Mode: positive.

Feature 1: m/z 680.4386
> 30 %: m/z 133.086 [C6H13O3+]
10–30 %: m/z 99.044 [C5H7O2+], 99.080 [C6H11O+], 143.106 [C8H15O2+], 177.112 [C8H17O4+]
≤ 10 %: m/z 131.070 [C6H11O3+], 151.096, 175.096, 187.132 [C10H19O3+], 195.122, 221.139, 231.158, 239.148, 283.174
Assignment: Tentative composition C30H66NO15+. RT 3.1 min.
Chance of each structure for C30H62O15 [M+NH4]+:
- OCCOCCOCCOCCOCCOCCOCCCCOCCOCCOCCOCCOCCOCCOCCO, p=0.30
- something else, p=0.70

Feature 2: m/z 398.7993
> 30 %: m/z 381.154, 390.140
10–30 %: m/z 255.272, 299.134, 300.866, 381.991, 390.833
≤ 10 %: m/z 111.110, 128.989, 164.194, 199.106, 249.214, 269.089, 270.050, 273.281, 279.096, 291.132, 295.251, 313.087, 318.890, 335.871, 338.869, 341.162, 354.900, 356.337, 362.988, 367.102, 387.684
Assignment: Likely inorganic or metal-containing ion. A better scan would help confirm this. RT 2.7 min.

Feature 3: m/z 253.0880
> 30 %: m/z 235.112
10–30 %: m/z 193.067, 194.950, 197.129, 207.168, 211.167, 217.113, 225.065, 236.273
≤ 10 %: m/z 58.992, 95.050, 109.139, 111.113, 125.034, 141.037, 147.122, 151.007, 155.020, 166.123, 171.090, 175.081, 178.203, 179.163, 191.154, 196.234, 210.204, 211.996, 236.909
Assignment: Losses from the precursor: HCl to 217.113. RT 2.6 min.

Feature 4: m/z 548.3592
> 30 %: m/z 99.043 [C5H7O2+], 133.085 [C6H13O3+]
10–30 %: m/z 99.080 [C6H11O+], 117.054 [C5H9O3+], 143.106 [C8H15O2+], 177.111 [C8H17O4+]
≤ 10 %: m/z 131.070 [C6H11O3+], 151.096, 161.079, 175.096, 187.132 [C10H19O3+], 195.122, 356.920
Assignment: C24H54NO12+; most likely C24H50O12 as [M+NH4]+. No structure assigned. RT 3.2 min.

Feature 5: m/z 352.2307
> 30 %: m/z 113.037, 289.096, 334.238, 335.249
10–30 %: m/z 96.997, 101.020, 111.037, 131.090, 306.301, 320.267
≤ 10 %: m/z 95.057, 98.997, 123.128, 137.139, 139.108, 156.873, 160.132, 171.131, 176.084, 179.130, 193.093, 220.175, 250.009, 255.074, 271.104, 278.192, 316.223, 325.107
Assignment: Tentative composition C16H34NO7+. A better scan would help confirm this. Much of the strong signal is not assigned to this ion. RT 3.1 min.

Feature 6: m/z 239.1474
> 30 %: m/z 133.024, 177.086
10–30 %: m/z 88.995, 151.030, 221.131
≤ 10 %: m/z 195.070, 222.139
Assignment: Composition C10H23O6+; not identified further. A better scan would help confirm this. Much of the strong signal is not assigned to this ion. RT 3.1 min.

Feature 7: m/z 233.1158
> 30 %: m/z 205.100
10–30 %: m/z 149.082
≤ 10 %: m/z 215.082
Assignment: Composition C14H17O3+; not identified further. A better scan would help confirm this. Much of the strong signal is not assigned to this ion. RT 3.3 min.

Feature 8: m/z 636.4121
> 30 %: m/z 133.086 [C6H13O3+]
10–30 %: m/z 99.043 [C5H7O2+], 99.080 [C6H11O+], 143.106 [C8H15O2+], 177.112 [C8H17O4+], 187.132 [C10H19O3+]
≤ 10 %: m/z 117.054 [C5H9O3+], 131.070 [C6H11O3+], 175.095, 195.121, 221.138, 231.158 [C12H23O4+], 239.150
Assignment: Tentative composition C28H62NO14+. RT 3.2 min.
Chance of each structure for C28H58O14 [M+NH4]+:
- OCCOCCOCCOCCOCCOCCOCCCCOCCOCCOCCOCCOCCOCCO (in silico), p=0.08
- OCCOCCOCCOCCOCCOCCCCOCCOCCOCCOCCOCCOCCOCCO (in silico), p=0.03
- something else, p=0.89

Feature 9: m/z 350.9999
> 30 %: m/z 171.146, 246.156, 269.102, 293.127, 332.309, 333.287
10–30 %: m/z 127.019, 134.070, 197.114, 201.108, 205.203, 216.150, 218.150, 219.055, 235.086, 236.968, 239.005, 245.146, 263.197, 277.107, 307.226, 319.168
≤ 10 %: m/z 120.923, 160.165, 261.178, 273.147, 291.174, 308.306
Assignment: Probably not a sample metabolite as such: salt cluster ion, C8H12O8Na5+. A better scan would help confirm this. RT 3.4 min.

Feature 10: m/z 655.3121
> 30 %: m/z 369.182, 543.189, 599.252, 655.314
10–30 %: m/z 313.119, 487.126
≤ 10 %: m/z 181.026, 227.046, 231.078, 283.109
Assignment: Losses from the precursor: C4H8 to 599.252. Ranked ion formulas (unconfirmed): C40H44N2NaO5+ (score 0.19, explains 100%). RT 2.9 min.

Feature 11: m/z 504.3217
> 30 %: m/z 375.171 [C21H28O4P+], 431.233 [C25H36O4P+ (C4H11N lost)]
10–30 %: m/z 487.296 [C29H44O4P+ (NH3 lost)]
≤ 10 %: m/z 319.108 [C17H20O4P+]
Assignment: Tentative composition C29H47NO4P+. RT 2.7 min.
Chance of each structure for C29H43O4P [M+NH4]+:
- CC(C)(C)c1cc2c(c(C(C)(C)C)c1)OP(=O)(O)Oc1c(cc(C(C)(C)C)cc1C(C)(C)C)C2, p=0.47
- something else, p=0.53

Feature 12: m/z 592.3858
> 30 %: m/z 133.086 [C6H13O3+]
10–30 %: m/z 99.043 [C5H7O2+], 99.080 [C6H11O+], 143.106 [C8H15O2+], 177.112 [C8H17O4+], 187.132 [C10H19O3+]
≤ 10 %: m/z 117.054 [C5H9O3+], 131.070, 151.096, 161.081, 175.096, 195.122 [C8H19O5+], 221.137, 231.158 [C12H23O4+], 239.148, 575.360
Assignment: Tentative composition C26H58NO13+. RT 3.1 min.

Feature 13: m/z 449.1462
> 30 %: m/z 337.023 [C11H15O8P2+], 393.085 [C15H23O8P2+ (C4H8 lost)]
10–30 %: m/z 449.148 [C19H31O8P2+ (precursor)]
≤ 10 %: m/z 260.991 [C5H11O8P2+]
Assignment: Tentative composition C19H31O8P2+. A better scan would help confirm this. RT 2.8 min.
Chance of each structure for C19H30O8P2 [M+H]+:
- CC(C)(C)c1ccc(OP2(=O)OCC3(COP(=O)(O)OC3)CO2)c(C(C)(C)C)c1, p=0.32
- something else, p=0.68

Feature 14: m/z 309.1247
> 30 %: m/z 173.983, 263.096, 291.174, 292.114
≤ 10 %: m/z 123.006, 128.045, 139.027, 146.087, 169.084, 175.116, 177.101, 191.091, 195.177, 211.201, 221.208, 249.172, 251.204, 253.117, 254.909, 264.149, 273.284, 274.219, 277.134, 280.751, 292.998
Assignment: Composition C15H21N2O3S+; not identified further. A better scan would help confirm this. Much of the strong signal is not assigned to this ion. RT 3.0 min.

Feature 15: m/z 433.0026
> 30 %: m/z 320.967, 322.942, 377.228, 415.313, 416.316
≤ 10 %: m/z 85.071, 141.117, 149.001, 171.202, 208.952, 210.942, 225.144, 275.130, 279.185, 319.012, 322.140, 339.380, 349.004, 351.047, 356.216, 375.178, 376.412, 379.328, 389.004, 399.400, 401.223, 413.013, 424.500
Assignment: Likely inorganic or metal-containing ion. A better scan would help confirm this. RT 3.4 min.

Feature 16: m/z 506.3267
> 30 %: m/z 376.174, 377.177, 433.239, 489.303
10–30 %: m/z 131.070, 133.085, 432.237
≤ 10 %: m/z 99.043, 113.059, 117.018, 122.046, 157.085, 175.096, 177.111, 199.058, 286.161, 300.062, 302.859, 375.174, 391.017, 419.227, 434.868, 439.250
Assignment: Losses from the precursor: NH3 to 489.303. By mass alone: 131.070 C6H11O3+. RT 3.0 min.

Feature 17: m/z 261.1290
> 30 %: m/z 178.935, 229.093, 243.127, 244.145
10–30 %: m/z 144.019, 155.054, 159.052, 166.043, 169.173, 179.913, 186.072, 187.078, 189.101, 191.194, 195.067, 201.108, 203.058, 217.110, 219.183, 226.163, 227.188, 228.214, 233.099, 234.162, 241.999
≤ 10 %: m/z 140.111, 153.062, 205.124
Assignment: Tentative composition C10H22NaO6+. This ion alone may not settle the call. Much of the strong signal is not assigned to this ion. RT 3.3 min.

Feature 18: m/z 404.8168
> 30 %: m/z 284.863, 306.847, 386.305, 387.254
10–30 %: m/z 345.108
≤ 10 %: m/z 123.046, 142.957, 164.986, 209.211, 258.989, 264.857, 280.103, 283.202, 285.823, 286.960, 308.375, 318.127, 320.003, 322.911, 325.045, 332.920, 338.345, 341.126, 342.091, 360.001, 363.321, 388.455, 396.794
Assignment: Likely inorganic or metal-containing ion. A better scan would help confirm this. RT 2.6 min.

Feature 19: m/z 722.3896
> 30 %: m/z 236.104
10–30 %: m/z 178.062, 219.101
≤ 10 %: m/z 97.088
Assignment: Ranked ion formulas (unconfirmed): C34H60NO15+ (score 0.53, explains 100%). If right, neutral C34H56O15, [M+NH4]+. RT 3.0 min.

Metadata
Species: Homo sapiens
Acquired on: LTQ Orbitrap Velos
This injection: treatment: MERS-CoV delta16 mutant infection; method: lipidomics, positive mode; time: 24 hours; material: Calu-3 2B4 cells
Dataset: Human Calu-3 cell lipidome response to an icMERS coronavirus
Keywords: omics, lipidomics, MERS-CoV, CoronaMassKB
